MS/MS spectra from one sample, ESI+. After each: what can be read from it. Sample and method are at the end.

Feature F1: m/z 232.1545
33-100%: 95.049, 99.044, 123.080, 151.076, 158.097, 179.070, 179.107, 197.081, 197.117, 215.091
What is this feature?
C11H22NO4+; most likely C11H18O4 as [M+NH4]+. No structure assigned. (p = 0.94). Retention 106 s.
Fragment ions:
m/z 95.049 C6H7O+ loss of C5H15NO3
m/z 99.044 C5H7O2+ loss of C6H15NO2
m/z 123.080 C8H11O+ loss of C3H11NO3
m/z 151.076 C9H11O2+ loss of C2H11NO2
m/z 179.107 C11H15O2+ loss of 2 H2O + NH3
m/z 197.117 C11H17O3+ loss of H2O + NH3

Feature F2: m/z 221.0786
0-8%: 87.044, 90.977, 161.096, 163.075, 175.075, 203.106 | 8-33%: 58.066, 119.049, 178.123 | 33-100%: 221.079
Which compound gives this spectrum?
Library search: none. No confident formula. Fragments with one fitting formula: 87.044 C4H7O2+, 58.066 C3H8N+. Retention 107 s.

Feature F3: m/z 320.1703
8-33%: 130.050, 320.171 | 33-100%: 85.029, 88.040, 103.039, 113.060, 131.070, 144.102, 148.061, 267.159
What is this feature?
C14H26NO7+; most likely C14H25NO7 as [M+H]+. No structure assigned. (p = 0.73). Retention 107 s.
Fragment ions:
m/z 85.029 C4H5O2+
m/z 88.040 C3H6NO2+
m/z 103.039 C4H7O3+
m/z 113.060 C6H9O2+
m/z 130.050 C5H8NO3+ loss of C9H18O4
m/z 131.070 C6H11O3+ loss of C8H15NO4
m/z 144.102 C7H14NO2+ loss of C7H12O5
m/z 148.061 C5H10NO4+ loss of C9H16O3
m/z 320.171 C14H26NO7+ precursor

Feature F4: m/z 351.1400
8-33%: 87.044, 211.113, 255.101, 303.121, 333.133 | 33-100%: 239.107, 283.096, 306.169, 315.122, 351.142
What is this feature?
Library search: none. No confident formula. Fragments with one fitting formula: 87.044 C4H7O2+. Retention 108 s.

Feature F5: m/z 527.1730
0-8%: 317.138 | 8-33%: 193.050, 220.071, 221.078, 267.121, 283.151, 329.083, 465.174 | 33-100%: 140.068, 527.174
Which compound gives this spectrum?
Ion formula probably C22H32NaO13+. (p = 0.67). Retention 109 s.
Fragment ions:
m/z 193.050 C10H9O4+
m/z 220.071 C10H13NaO4+•
m/z 221.078 C10H14NaO4+
m/z 267.121 C12H20NaO5+
m/z 283.151 C13H24NaO5+
m/z 329.083 C12H18NaO9+ loss of C10H14O4
m/z 465.174 C21H30NaO10+ loss of CH2O3
m/z 527.174 C22H32NaO13+ precursor

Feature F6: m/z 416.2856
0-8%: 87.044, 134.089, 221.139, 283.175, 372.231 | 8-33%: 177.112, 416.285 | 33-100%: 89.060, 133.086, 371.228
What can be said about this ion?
C18H42NO9+; most likely C18H38O9 as [M+NH4]+. No structure assigned. Likely class: Organooxygen compounds. (p = 0.84). Retention 109 s.
Fragment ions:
m/z 87.044 C4H7O2+
m/z 89.060 C4H9O2+
m/z 133.086 C6H13O3+
m/z 177.112 C8H17O4+
m/z 283.175 C12H27O7+ loss of C6H15NO2
m/z 371.228 C16H35O9+ loss of C2H7N
m/z 416.285 C18H42NO9+ precursor
Ranked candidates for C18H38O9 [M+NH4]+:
3,6,9,12,15,18,21,24-octaoxahexacosan-1-ol, CCOCCOCCOCCOCCOCCOCCOCCOCCO (0.41)
something else (0.59)

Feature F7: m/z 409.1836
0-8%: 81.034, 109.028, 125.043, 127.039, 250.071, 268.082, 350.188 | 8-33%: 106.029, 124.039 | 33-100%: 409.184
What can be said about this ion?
Composition C16H34KO9+; not identified further. Another ion of the same compound would help confirm this. Retention 109 s.

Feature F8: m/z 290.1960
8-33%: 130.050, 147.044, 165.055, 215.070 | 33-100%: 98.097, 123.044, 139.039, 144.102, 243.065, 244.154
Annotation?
Ion formula probably C14H28NO5+. This scan alone may not settle the call. (p = 0.72). Retention 110 s.
Fragment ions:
m/z 98.097 C6H12N+ loss of C8H16O5
m/z 123.044 C7H7O2+ loss of C7H21NO3
m/z 130.050 C5H8NO3+ loss of C9H20O2
m/z 139.039 C7H7O3+ loss of C7H21NO2
m/z 144.102 C7H14NO2+ loss of C7H14O3
m/z 147.044 C9H7O2+ loss of C5H21NO3
m/z 244.154 C12H22NO4+ loss of C2H6O

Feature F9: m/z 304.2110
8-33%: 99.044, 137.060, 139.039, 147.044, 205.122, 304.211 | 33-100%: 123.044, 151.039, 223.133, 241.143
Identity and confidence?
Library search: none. No confident formula. Retention 110 s.

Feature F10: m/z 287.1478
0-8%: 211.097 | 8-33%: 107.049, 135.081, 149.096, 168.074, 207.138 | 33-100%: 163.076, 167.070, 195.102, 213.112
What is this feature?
C14H23O6+; most likely C14H22O6 as [M+H]+. No structure assigned. (p = 0.86). Retention 110 s.
Fragment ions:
m/z 107.049 C7H7O+ loss of C7H16O5
m/z 135.081 C9H11O+ loss of C5H12O5
m/z 149.096 C10H13O+ loss of C4H10O5
m/z 167.070 C9H11O3+ loss of C5H12O3
m/z 195.102 C11H15O3+ loss of C3H8O3
m/z 207.138 C13H19O2+ loss of CH4O4
m/z 211.097 C11H15O4+ loss of C3H8O2
m/z 213.112 C11H17O4+ loss of C3H6O2
Ranked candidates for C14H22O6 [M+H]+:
COc1cc(CCCO)cc(OC)c1OC(CO)CO (0.14)
something else (0.86)

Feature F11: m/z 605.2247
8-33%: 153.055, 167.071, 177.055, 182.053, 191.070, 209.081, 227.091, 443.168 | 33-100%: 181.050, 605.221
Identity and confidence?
Ion formula probably C28H38NaO13+. This scan alone may not settle the call. (p = 0.64). Retention 111 s.
Fragment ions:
m/z 153.055 C8H9O3+
m/z 167.071 C9H11O3+
m/z 177.055 C10H9O3+
m/z 181.050 C9H9O4+
m/z 191.070 C11H11O3+
m/z 209.081 C11H13O4+
m/z 227.091 C11H15O5+
m/z 443.168 C22H28NaO8+ loss of C6H10O5
m/z 605.221 C28H38NaO13+ precursor
Ranked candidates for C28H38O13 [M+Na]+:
Lyoniresinol 9'-glucoside, COc1cc(C2c3c(cc(OC)c(O)c3OC)CC(CO)C2COC2OC(CO)C(O)C(O)C2O)cc(OC)c1O (0.13)
COc1cc(CC2COC(c3cc(OC)c(O)c(OC)c3)C2COC2OC(CO)C(O)C(O)C2O)cc(OC)c1O (0.05)
something else (0.82)

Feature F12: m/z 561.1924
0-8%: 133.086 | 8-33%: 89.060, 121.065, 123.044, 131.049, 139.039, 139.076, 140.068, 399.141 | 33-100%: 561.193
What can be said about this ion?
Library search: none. No confident formula. Losses from the precursor: C6H10O5 to 399.141. Fragments with one fitting formula: 89.060 C4H9O2+. Retention 112 s.

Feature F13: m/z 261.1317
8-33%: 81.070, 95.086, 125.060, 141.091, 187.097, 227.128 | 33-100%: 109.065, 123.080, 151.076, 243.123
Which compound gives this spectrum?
Ion formula probably C12H21O6+. Another ion of the same compound would help confirm this. (p = 0.73). Retention 112 s.
Fragment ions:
m/z 81.070 C6H9+ loss of C6H12O6
m/z 95.086 C7H11+ loss of C5H10O6
m/z 109.065 C7H9O+ loss of C5H12O5
m/z 123.080 C8H11O+ loss of C4H10O5
m/z 125.060 C7H9O2+ loss of C5H12O4
m/z 141.091 C8H13O2+ loss of C4H8O4
m/z 151.076 C9H11O2+ loss of C3H10O4
m/z 187.097 C9H15O4+ loss of C3H6O2
m/z 243.123 C12H19O5+ loss of H2O

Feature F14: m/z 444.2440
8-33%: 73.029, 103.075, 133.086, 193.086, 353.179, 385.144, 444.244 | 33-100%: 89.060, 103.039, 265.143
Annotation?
Ion formula probably C19H34N5O7+. This scan alone may not settle the call. (p = 0.72). Retention 113 s.
Fragment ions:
m/z 73.029 C3H5O2+
m/z 89.060 C4H9O2+
m/z 103.039 C4H7O3+
m/z 103.075 C5H11O2+
m/z 133.086 C6H13O3+
m/z 193.086 C11H13O3+
m/z 444.244 C19H34N5O7+ precursor

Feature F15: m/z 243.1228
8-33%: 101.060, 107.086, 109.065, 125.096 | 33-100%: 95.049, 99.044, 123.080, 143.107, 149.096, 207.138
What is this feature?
C12H19O5+; most likely C12H18O5 as [M+H]+. No structure assigned. (p = 0.84). Retention 113 s.
Fragment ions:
m/z 95.049 C6H7O+ loss of C6H12O4
m/z 99.044 C5H7O2+ loss of C7H12O3
m/z 101.060 C5H9O2+ loss of C7H10O3
m/z 107.086 C8H11+ loss of C4H8O5
m/z 109.065 C7H9O+ loss of C5H10O4
m/z 123.080 C8H11O+ loss of C4H8O4
m/z 125.096 C8H13O+ loss of C4H6O4
m/z 143.107 C8H15O2+ loss of C4H4O3
m/z 149.096 C10H13O+ loss of C2H6O4

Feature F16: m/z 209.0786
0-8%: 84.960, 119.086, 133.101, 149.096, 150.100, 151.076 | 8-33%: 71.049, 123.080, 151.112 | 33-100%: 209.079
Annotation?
Ion formula probably C9H14NaO4+. (p = 0.56). Retention 113 s.
Fragment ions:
m/z 71.049 C4H7O+ loss of C5H7NaO3
m/z 123.080 C8H11O+ loss of CH3NaO3
m/z 151.076 C9H11O2+ loss of H3NaO2
m/z 209.079 C9H14NaO4+ precursor

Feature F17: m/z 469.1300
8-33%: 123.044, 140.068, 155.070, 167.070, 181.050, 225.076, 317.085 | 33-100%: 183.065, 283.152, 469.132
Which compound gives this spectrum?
C19H26NaO12+; most likely C19H26O12 as [M+Na]+. No structure assigned. (p = 0.89). Retention 114 s.
Fragment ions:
m/z 123.044 C7H7O2+
m/z 155.070 C8H11O3+
m/z 167.070 C9H11O3+
m/z 181.050 C9H9O4+
m/z 183.065 C9H11O4+
m/z 225.076 C11H13O5+
m/z 469.132 C19H26NaO12+ precursor

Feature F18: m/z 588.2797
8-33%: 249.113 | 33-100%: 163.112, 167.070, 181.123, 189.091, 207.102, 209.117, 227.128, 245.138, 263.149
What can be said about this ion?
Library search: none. Formula candidates: C31H42NO10+ 0.24. Retention 114 s.

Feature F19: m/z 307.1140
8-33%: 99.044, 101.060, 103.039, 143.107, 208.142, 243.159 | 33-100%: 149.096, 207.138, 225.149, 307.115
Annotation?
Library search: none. No confident formula. Fragments with one fitting formula: 103.039 C4H7O3+. Retention 114 s.

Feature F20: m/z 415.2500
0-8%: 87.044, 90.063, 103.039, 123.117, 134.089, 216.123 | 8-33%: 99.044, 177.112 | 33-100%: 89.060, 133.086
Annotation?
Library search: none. Formula candidates: C25H35O5+ 0.23. Fragments with one fitting formula: 103.039 C4H7O3+, 89.060 C4H9O2+, 87.044 C4H7O2+. Retention 114 s.

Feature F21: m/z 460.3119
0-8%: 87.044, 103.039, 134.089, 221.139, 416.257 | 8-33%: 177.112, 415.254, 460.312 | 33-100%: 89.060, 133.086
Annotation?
Tentatively PEG-10EO, CCOCCOCCOCCOCCOCCOCCOCCOCCOCCO (C20H42O10, [M+NH4]+). Likely class: Organooxygen compounds. (p = 0.55). Retention 115 s.
Fragment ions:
m/z 87.044 C4H7O2+
m/z 89.060 C4H9O2+
m/z 103.039 C4H7O3+
m/z 133.086 C6H13O3+
m/z 177.112 C8H17O4+
m/z 221.139 C10H21O5+
m/z 415.254 C18H39O10+ loss of C2H7N
m/z 460.312 C20H46NO10+ precursor
Ranked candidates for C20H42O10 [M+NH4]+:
PEG-10EO, CCOCCOCCOCCOCCOCCOCCOCCOCCOCCO (0.55)
something else (0.45)

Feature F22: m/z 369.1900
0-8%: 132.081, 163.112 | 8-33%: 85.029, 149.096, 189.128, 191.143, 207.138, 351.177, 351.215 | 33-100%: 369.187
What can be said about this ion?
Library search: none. No confident formula. Losses from the precursor: C6H10O5 to 207.138, C6H12O6 to 189.128. Fragments with one fitting formula: 132.081 C9H10N+, 85.029 C4H5O2+. Retention 115 s.

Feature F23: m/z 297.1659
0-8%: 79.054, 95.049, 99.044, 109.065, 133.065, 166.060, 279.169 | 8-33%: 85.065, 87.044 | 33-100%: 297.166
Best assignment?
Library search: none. No confident formula. Fragments with one fitting formula: 87.044 C4H7O2+, 79.054 C6H7+. Retention 116 s.

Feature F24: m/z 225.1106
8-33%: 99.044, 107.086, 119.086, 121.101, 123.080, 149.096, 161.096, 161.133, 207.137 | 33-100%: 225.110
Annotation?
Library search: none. No confident formula. Fragments with one fitting formula: 121.101 C9H13+, 119.086 C9H11+, 107.086 C8H11+. Retention 117 s.

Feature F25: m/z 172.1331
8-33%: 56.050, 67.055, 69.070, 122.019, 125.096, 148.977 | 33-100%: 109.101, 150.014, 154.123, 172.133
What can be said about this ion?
C9H18NO2+; most likely C9H17NO2 as [M+H]+. No structure assigned. (p = 0.79). Retention 118 s.
Fragment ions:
m/z 56.050 C3H6N+ loss of C6H12O2
m/z 67.055 C5H7+ loss of C4H11NO2
m/z 69.070 C5H9+ loss of C4H9NO2
m/z 109.101 C8H13+ loss of CH5NO2
m/z 125.096 C8H13O+ loss of CH5NO
m/z 154.123 C9H16NO+ loss of H2O
m/z 172.133 C9H18NO2+ precursor

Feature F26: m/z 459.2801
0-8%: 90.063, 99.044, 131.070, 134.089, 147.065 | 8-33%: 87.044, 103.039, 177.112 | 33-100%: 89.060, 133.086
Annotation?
Likely decaethylene glycol, OCCOCCOCCOCCOCCOCCOCCOCCOCCOCCO (C20H42O11, [M+H]+). Likely class: Organooxygen compounds. (p = 0.76). Retention 118 s.
Fragment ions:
m/z 87.044 C4H7O2+
m/z 89.060 C4H9O2+
m/z 103.039 C4H7O3+
m/z 133.086 C6H13O3+
m/z 177.112 C8H17O4+
Ranked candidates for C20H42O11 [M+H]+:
decaethylene glycol, OCCOCCOCCOCCOCCOCCOCCOCCOCCOCCO (0.76)
something else (0.24)

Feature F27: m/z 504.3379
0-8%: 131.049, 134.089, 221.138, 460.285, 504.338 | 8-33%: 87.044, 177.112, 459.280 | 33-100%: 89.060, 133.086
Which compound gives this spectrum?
Tentatively CCOCCOCCOCCOCCOCCOCCOCCOCCOCCOCCO (C22H46O11, [M+NH4]+). Likely class: Organooxygen compounds. (p = 0.64). Retention 118 s.
Fragment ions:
m/z 87.044 C4H7O2+
m/z 89.060 C4H9O2+
m/z 131.049 C9H7O+
m/z 133.086 C6H13O3+
m/z 177.112 C8H17O4+
m/z 221.138 C10H21O5+
m/z 459.280 C20H43O11+ loss of C2H7N
m/z 504.338 C22H50NO11+ precursor
Ranked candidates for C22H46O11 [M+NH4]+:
CCOCCOCCOCCOCCOCCOCCOCCOCCOCCOCCO (0.64)
OCCOCCOCCOCCOCCCCOCCOCCOCCOCCOCCO (0.03)
something else (0.33)

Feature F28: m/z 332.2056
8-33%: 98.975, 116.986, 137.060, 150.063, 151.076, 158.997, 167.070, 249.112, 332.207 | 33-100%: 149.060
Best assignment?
Ion formula probably C16H30NO6+. This scan alone may not settle the call. (p = 0.90). Retention 119 s.
Fragment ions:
m/z 137.060 C8H9O2+ loss of C8H21NO4
m/z 149.060 C9H9O2+ loss of C7H21NO4
m/z 151.076 C9H11O2+ loss of C7H19NO4
m/z 167.070 C9H11O3+ loss of C7H19NO3
m/z 332.207 C16H30NO6+ precursor

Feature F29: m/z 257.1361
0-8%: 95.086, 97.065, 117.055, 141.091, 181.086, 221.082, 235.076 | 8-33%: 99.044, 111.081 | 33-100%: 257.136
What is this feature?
C11H22NaO5+; most likely C11H22O5 as [M+Na]+. No structure assigned. Another ion of the same compound would help confirm this. (p = 0.90). Retention 120 s.
Fragment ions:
m/z 95.086 C7H11+ loss of C4H11NaO5
m/z 97.065 C6H9O+ loss of C5H13NaO4
m/z 99.044 C5H7O2+ loss of C6H15NaO3
m/z 111.081 C7H11O+ loss of C4H11NaO4
m/z 117.055 C5H9O3+ loss of C6H13NaO2
m/z 141.091 C8H13O2+ loss of C3H9NaO3
m/z 257.136 C11H22NaO5+ precursor

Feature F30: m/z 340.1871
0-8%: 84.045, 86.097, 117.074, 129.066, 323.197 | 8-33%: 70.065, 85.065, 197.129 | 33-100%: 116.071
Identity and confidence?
[M+H]+ of C16H25N3O5; a weak lead is CCC(C)C(NC(=O)C1CCC(=O)N1)C(=O)N1CCCC1C(=O)O or something close to it. (p = 0.60). Retention 120 s.
Fragment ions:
m/z 70.065 C4H8N+
m/z 84.045 C4H6NO+
m/z 85.065 C5H9O+
m/z 86.097 C5H12N+
m/z 116.071 C5H10NO2+
m/z 129.066 C5H9N2O2+
m/z 197.129 C10H17N2O2+ loss of C6H9NO3
Ranked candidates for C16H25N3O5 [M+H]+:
CCC(C)C(NC(=O)C1CCC(=O)N1)C(=O)N1CCCC1C(=O)O (0.60)
CC(C)CC(NC(=O)C1CCC(=O)N1)C(=O)N1CCCC1C(=O)O (0.11)
something else (0.29)

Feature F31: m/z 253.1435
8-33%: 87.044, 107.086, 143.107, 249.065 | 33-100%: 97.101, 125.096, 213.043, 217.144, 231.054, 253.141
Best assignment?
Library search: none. No confident formula. Losses from the precursor: C6H10O4 to 107.086. Fragments with one fitting formula: 107.086 C8H11+, 97.101 C7H13+, 87.044 C4H7O2+. Retention 120 s.

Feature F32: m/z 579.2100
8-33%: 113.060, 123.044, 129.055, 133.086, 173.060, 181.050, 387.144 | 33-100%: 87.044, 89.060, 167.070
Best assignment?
Ion formula probably C28H35O13+. (p = 0.58). Retention 121 s.
Fragment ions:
m/z 87.044 C4H7O2+
m/z 89.060 C4H9O2+
m/z 113.060 C6H9O2+
m/z 123.044 C7H7O2+
m/z 129.055 C6H9O3+
m/z 133.086 C6H13O3+
m/z 167.070 C9H11O3+
m/z 173.060 C11H9O2+
m/z 181.050 C9H9O4+
m/z 387.144 C21H23O7+ loss of C7H12O6

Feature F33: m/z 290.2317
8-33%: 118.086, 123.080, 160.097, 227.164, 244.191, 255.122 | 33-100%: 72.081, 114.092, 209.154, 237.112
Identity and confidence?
Ion formula probably C15H32NO4+. This scan alone may not settle the call. (p = 0.71). Retention 121 s.
Fragment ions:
m/z 123.080 C8H11O+ loss of C7H21NO3
m/z 160.097 C7H14NO3+ loss of C8H18O
m/z 209.154 C13H21O2+ loss of C2H11NO2
m/z 227.164 C13H23O3+ loss of C2H9NO
m/z 244.191 C13H26NO3+ loss of C2H6O

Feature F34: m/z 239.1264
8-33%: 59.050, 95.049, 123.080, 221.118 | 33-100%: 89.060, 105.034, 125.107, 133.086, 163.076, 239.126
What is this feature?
Composition C13H19O4+; not identified further. This scan alone may not settle the call. (p = 0.96). Retention 121 s.
Fragment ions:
m/z 59.050 C3H7O+ loss of C10H12O3
m/z 89.060 C4H9O2+ loss of C9H10O2
m/z 95.049 C6H7O+ loss of C7H12O3
m/z 105.034 C7H5O+ loss of C6H14O3
m/z 123.080 C8H11O+ loss of C5H8O3
m/z 133.086 C6H13O3+ loss of C7H6O
m/z 163.076 C10H11O2+ loss of C3H8O2
m/z 221.118 C13H17O3+ loss of H2O
m/z 239.126 C13H19O4+ precursor

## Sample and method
Organism: Homo sapiens
Instrument: Q Exactive
Extract: ethanol-water (9:1)
Material: feces
Method: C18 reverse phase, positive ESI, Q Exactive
Time: day 0
